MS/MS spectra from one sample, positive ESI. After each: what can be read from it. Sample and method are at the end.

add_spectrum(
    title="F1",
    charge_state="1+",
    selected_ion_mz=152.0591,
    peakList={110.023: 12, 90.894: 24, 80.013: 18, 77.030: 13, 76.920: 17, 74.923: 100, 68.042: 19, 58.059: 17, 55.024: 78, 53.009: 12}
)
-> Low-mass fragments fit 80.013 C4H2NO+. Formula: undetermined. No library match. Eluted at 0.3 min.

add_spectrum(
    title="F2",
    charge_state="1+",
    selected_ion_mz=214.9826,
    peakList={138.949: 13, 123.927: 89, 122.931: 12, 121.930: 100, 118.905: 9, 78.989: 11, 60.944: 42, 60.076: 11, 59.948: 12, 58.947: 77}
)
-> Likely inorganic or metal-containing ion. (p = 0.80). Eluted at 0.4 min.

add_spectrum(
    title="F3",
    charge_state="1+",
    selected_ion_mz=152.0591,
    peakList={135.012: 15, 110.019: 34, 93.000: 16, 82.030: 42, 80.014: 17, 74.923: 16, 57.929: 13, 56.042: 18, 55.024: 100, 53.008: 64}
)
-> Low-mass fragments fit 82.030 C4H4NO+, 80.014 C4H2NO+. Formula: undetermined. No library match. Eluted at 0.4 min.

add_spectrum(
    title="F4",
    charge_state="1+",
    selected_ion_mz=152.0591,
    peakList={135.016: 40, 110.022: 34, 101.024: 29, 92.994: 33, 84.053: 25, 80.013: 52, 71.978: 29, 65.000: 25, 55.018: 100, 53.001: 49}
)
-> Low-mass fragments fit 80.013 C4H2NO+. Formula: undetermined. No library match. Eluted at 0.4 min.

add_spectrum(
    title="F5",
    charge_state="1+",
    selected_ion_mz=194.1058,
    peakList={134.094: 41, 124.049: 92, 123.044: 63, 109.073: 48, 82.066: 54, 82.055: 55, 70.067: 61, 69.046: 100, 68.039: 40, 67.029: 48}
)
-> Low-mass fragments fit 69.046 C3H5N2+. Formula: undetermined. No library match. Eluted at 0.4 min.

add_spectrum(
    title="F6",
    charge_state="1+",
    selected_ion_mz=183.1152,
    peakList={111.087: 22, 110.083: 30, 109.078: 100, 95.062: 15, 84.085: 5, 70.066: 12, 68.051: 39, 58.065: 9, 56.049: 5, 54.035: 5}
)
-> Low-mass fragments fit 95.062 C5H7N2+, 70.066 C4H8N+. Formula: undetermined. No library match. Eluted at 0.4 min.

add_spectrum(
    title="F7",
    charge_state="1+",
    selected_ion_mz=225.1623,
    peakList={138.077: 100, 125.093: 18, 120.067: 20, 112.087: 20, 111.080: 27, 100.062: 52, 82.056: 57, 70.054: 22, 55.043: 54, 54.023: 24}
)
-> Formula: undetermined. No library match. Eluted at 0.5 min.

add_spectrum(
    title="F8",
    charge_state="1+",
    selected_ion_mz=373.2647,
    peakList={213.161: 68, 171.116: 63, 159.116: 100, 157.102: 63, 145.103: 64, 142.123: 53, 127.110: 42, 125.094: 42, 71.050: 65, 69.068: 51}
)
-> Low-mass fragments fit 157.102 C12H13+, 69.068 C5H9+. Formula: undetermined. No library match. Eluted at 0.5 min.

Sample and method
Study organism: Marine sponges, algae and tunicates
Study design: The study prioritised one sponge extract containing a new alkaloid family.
Run details: method: UPLC-QTOF MS/MS, Agilent 6545; material: marine sponge n-BuOH extract; extract: n-BuOH partition of EtOH extract
Title: Marine Specimens Lab
Accession: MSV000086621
